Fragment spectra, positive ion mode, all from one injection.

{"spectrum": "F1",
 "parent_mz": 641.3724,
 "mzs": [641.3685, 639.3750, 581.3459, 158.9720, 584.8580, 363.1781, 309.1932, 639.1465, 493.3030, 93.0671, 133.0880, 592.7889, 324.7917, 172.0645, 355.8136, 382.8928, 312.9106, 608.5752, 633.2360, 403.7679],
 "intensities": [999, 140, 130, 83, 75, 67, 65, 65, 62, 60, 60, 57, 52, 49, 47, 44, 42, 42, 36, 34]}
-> Tentative composition C32H58KO10+. Another ion of the same compound would help confirm this. tR 11.9 min.

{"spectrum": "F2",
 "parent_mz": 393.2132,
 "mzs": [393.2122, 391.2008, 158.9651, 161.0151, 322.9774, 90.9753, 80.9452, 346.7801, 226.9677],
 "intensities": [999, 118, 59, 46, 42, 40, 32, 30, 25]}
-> Tentative composition C16H34NaO9+. Another ion of the same compound would help confirm this. tR 14.4 min.

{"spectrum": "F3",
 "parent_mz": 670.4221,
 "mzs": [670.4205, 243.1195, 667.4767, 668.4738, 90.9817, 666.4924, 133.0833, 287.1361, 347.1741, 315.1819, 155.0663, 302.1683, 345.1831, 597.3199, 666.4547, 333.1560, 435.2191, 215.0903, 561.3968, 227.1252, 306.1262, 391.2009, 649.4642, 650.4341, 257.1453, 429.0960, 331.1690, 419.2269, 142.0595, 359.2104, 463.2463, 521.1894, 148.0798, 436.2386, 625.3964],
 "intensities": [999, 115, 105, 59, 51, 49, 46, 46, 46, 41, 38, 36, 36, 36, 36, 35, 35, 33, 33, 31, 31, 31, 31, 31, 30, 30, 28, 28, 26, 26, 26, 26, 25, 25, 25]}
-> Neutral losses: CH3NO to 625.3964. Low-mass fragments fit 142.0595 C5H8N3O2+. tR 10.1 min.

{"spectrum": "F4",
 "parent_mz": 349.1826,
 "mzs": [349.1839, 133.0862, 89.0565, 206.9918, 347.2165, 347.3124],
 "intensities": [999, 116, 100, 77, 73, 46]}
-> [M+Na]+ of C14H30O8; a weak lead is heptaethylene glycol, OCCOCCOCCOCCOCCOCCOCCO or something close to it. tR 11.9 min.

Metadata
Acquired on: maXis 4G
Run type: blank
Data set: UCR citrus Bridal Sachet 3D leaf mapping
